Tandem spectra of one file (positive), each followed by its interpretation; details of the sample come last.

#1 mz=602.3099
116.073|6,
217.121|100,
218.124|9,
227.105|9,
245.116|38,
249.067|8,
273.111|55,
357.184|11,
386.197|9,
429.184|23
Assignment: Ion C26H44N5O11+, likely [M+H]+ of C26H43N5O11; structure open. A better scan would help confirm this. Confidence 0.81. Elutes at 3.0 min.

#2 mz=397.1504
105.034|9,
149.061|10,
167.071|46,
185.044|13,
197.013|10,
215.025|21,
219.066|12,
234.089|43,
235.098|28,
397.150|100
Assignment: Mass differences fit C6H10O5 to 235.098. Ion C17H26NaO9+, likely [M+Na]+ of C17H26O9; structure open. A better scan would help confirm this. Confidence 0.91. Elutes at 2.5 min.
Candidates for C17H26O9 [M+Na]+, with the chance of each: 30% Dihydrosyringin, COc1cc(CCCO)cc(OC)c1OC1OC(CO)C(O)C(O)C1O | 70% none of these

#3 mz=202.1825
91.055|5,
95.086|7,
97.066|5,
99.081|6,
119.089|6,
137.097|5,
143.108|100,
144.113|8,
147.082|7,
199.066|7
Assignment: Mass differences fit C3H9N to 143.108. Ion C11H24NO2+, likely [M]+ of C11H24NO2; structure open. Class: Organonitrogen compounds. Confidence 0.89. Elutes at 3.1 min.
Candidates for C11H24NO2 [M]+, with the chance of each: 51% Hexanoylcholine, CCCCCC(=O)OCC[N+](C)(C)C | 49% none of these

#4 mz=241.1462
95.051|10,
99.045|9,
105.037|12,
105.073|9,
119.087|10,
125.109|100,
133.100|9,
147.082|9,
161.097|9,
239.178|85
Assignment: By mass alone: 125.109 C7H13N2+, 95.051 C6H7O+. Elutes at 3.2 min.

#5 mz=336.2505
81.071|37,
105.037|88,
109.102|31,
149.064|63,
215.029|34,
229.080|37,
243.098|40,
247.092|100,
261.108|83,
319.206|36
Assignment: Best ion formula, uncertain: C20H34NO3+. Much of the strong signal is not assigned to this ion. Elutes at 6.2 min.

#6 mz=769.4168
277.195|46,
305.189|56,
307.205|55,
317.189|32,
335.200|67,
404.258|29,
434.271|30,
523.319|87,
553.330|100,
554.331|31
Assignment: No confident match or formula. Elutes at 2.8 min.

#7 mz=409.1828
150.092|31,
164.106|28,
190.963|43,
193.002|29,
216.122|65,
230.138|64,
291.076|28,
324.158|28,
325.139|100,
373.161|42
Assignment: Mass differences fit 2 H2O to 373.161. Ion C16H29N2O10+, likely [M+H]+ of C16H28N2O10; structure open. A better scan would help confirm this. Confidence 0.89. Elutes at 0.4 min.

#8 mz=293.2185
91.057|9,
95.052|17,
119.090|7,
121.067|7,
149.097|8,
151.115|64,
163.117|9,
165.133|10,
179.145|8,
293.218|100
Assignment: No annotation. Elutes at 6.3 min.

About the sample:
Source: Homo sapiens
Instrument: maXis
Preparation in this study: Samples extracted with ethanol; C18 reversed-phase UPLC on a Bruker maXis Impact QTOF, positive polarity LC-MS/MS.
Method: C18 RP-UPLC maXis Impact positive mode
Clinical group: healthy late preterm infant
Material: feces
Accession: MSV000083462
